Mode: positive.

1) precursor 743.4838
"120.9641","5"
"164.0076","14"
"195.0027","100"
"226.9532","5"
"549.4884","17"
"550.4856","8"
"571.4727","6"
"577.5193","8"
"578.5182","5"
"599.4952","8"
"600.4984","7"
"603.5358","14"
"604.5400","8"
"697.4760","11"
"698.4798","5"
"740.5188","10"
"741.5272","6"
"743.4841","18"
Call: Ion C38H73NaO10P+, likely [M+Na]+ of C38H73O10P; structure open. Elutes at 9.2 min.
Peaks:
- 743.4841 precursor
- 603.5358 C37H72NaO4+ (loss of CHO6P)
- 195.0027 C3H9NaO6P+

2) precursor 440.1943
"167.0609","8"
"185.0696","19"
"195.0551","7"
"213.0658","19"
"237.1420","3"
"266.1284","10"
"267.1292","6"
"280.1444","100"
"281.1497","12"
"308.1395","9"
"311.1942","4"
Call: Ion C22H26N5O5+, likely [M+H]+ of C22H25N5O5; structure open. Elutes at 4.1 min.
Peaks:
- 308.1395 C18H18N3O2+ (loss of C4H8N2O3)
- 280.1444 C17H18N3O+ (loss of C5H8N2O4)
- 266.1284 C16H16N3O+ (loss of C6H10N2O4)
- 213.0658 C12H9N2O2+
- 195.0551 C12H7N2O+
- 185.0696 C9H7N5+•
- 167.0609 C11H7N2+
Possible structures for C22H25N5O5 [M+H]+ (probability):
- CC(C)CC(NC(=O)c1cc2c(cn1)[nH]c1ccccc12)C(=O)NC(CC(N)=O)C(=O)O (in silico), p=0.18
- other, p=0.82

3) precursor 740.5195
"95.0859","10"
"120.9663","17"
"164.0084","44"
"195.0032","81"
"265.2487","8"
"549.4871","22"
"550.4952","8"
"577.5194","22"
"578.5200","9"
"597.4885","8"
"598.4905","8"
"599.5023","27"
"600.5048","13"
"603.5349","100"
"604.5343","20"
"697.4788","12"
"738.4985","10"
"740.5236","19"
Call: Probably PE 34:1, C39H76NO8P, as [M+Na]+. This ion alone may not settle the call. Elutes at 7.0 min.
Peaks:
- 740.5236 precursor
- 697.4788 C37H71NaO8P+ (loss of C2H5N)
- 603.5349 C37H72NaO4+ (loss of C2H4NO4P)
- 599.5023 C37H68NaO4+ (loss of C2H8NO4P)
- 195.0032 C3H9NaO6P+
- 164.0084 C2H8NNaO4P+
- 95.0859 C7H11+

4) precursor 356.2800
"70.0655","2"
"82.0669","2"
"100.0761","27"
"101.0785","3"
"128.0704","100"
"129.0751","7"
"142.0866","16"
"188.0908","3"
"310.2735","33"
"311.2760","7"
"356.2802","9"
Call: Likely 1-(3-dodecoxy-3-oxopropyl)pyrrolidine-2-carboxylic acid, CCCCCCCCCCCCOC(=O)CCN1CCCC1C(=O)O or a close isomer (C20H37NO4, [M+H]+). Likely class: Carboxylic acids and derivatives. Elutes at 4.8 min.
Peaks:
- 356.2802 precursor
- 310.2735 C19H36NO2+ (loss of CH2O2)
- 142.0866 C7H12NO2+
- 128.0704 C6H10NO2+
- 100.0761 C5H10NO+
Possible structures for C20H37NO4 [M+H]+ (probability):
- 1-(3-dodecoxy-3-oxopropyl)pyrrolidine-2-carboxylic acid, CCCCCCCCCCCCOC(=O)CCN1CCCC1C(=O)O, p=0.72
- other, p=0.28

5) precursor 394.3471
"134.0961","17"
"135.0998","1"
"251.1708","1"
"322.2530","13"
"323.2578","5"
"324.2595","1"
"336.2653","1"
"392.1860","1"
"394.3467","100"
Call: Likely DODPA, CC(C)(C)CC(C)(C)c1ccc(Nc2ccc(C(C)(C)CC(C)(C)C)cc2)cc1 (C28H43N, [M+H]+). Elutes at 7.4 min.
Peaks:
- 394.3467 precursor
- 322.2530 C23H32N+ (piece *C(C)(C)c1ccc(Nc2ccc(C(C)(C)CC(C)(C)C)cc2)cc1)
- 134.0961 C9H12N+
Possible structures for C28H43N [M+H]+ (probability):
- DODPA, CC(C)(C)CC(C)(C)c1ccc(Nc2ccc(C(C)(C)CC(C)(C)C)cc2)cc1, p=0.70
- CCCCCC(C)(C)c1ccc(Nc2ccc(C(C)(C)CCCCC)cc2)cc1, p=0.12
- CCC(C)(C)C(C)(C)c1ccc(Nc2ccc(C(C)(C)C(C)(C)CC)cc2)cc1, p=0.04
- other, p=0.14

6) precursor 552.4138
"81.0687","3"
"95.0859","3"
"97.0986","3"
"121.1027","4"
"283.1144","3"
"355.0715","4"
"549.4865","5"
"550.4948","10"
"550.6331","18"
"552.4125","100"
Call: Tentative composition C32H55N3NaO3+. This ion alone may not settle the call. Elutes at 6.7 min.

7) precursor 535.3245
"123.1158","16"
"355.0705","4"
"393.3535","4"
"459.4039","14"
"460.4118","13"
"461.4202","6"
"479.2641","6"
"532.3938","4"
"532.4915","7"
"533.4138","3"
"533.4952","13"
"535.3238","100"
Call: Tentative composition C28H48NaO8+. A better scan would help confirm this. Elutes at 6.5 min.

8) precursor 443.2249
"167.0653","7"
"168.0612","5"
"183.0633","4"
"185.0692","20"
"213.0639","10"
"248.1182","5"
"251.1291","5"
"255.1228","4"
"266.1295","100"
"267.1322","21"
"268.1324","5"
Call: Not annotated. Elutes at 4.0 min.

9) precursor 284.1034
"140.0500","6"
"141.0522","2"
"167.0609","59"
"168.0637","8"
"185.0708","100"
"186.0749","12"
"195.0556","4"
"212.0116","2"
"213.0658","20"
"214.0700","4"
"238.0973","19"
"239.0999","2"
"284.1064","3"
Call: [M+H]+ of C15H13N3O3; best candidate, uncertain: 2-(9H-pyrido[3,4-b]indole-3-carbonylamino)propanoic acid, CC(NC(=O)c1cc2c(cn1)[nH]c1ccccc12)C(=O)O. Likely class: Indoles and derivatives. Elutes at 4.0 min.
Peaks:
- 284.1064 precursor
- 238.0973 C14H12N3O+ (loss of CH2O2)
- 213.0658 C12H9N2O2+ (loss of C3H5NO)
- 195.0556 C12H7N2O+ (loss of C3H7NO2)
- 185.0708 C11H9N2O+ (loss of C4H5NO2)
- 167.0609 C11H7N2+ (loss of C4H7NO3)
- 140.0500 C10H6N+ (loss of C5H8N2O3)
Possible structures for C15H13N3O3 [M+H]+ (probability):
- 2-(9H-pyrido[3,4-b]indole-3-carbonylamino)propanoic acid, CC(NC(=O)c1cc2c(cn1)[nH]c1ccccc12)C(=O)O, p=0.51
- CC(NC(=O)c1nccc2c1[nH]c1ccccc12)C(=O)O (in silico), p=0.08
- other, p=0.41

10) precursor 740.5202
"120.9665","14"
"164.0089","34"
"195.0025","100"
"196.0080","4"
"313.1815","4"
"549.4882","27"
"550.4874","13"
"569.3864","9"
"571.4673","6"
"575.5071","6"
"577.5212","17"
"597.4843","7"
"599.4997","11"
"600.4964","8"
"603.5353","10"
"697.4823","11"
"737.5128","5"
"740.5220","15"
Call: A weak lead: PE 34:1, C39H76NO8P, [M+Na]+. Elutes at 7.6 min.
Peaks:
- 603.5353 C37H72NaO4+ (loss of C2H4NO4P)
- 600.4964 C36H67NNaO4+ (loss of C3H9O4P)
- 577.5212 C37H69O4+ (loss of C2H7NNaO4P)
- 195.0025 C3H9NaO6P+
- 164.0089 C2H8NNaO4P+

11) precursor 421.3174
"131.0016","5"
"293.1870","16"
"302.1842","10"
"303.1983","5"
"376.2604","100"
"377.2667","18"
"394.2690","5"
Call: Mass differences fit C2H7N to 376.2604. Tentative formulas, best first: C23H41N4O3+ (score 0.30, explains 65%). Elutes at 4.7 min.

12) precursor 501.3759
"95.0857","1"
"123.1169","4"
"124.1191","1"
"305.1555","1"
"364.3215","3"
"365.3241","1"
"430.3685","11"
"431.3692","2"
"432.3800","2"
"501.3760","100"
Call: Small ions: 123.1169 C9H15+, 95.0857 C7H11+. Elutes at 6.1 min.

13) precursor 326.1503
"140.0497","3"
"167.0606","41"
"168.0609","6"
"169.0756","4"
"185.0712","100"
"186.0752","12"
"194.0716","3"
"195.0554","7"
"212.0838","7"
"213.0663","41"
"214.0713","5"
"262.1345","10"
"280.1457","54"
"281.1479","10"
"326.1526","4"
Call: [M+H]+ of C18H19N3O3; a weak lead is CC(C)CC(NC(=O)c1cc2c(cn1)[nH]c1ccccc12)C(=O)O or something close to it. Elutes at 4.7 min.
Peaks:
- 326.1526 precursor
- 280.1457 C17H18N3O+ (loss of CH2O2)
- 262.1345 C17H16N3+ (loss of CH2O2 + H2O)
- 213.0663 C12H9N2O2+ (loss of C6H11NO)
- 195.0554 C12H7N2O+ (loss of C6H13NO2)
- 185.0712 C11H9N2O+ (loss of C7H11NO2)
- 169.0756 C11H9N2+ (loss of C7H11NO3)
- 167.0606 C11H7N2+ (loss of C7H13NO3)
Possible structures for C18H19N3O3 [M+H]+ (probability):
- CC(C)CC(NC(=O)c1cc2c(cn1)[nH]c1ccccc12)C(=O)O, p=0.52
- CCC(C)C(NC(=O)c1cc2c(cn1)[nH]c1ccccc12)C(=O)O, p=0.07
- other, p=0.41

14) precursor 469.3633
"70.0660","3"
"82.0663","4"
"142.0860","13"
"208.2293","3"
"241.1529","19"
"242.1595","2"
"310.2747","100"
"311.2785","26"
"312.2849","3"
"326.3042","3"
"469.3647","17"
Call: Tentative formulas, best first: C26H49N2O5+ (score 0.23, explains 40%). Elutes at 5.0 min.

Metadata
Mass spectrometer: impact HD
Preparation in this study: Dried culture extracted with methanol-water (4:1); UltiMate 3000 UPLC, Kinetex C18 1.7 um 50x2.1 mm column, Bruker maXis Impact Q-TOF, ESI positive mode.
Run type: medium control
Medium: LB
Extract: methanol-water (4:1)
Dataset: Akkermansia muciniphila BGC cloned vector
Keywords: Gut microbiome, Akkermansia muciniphila
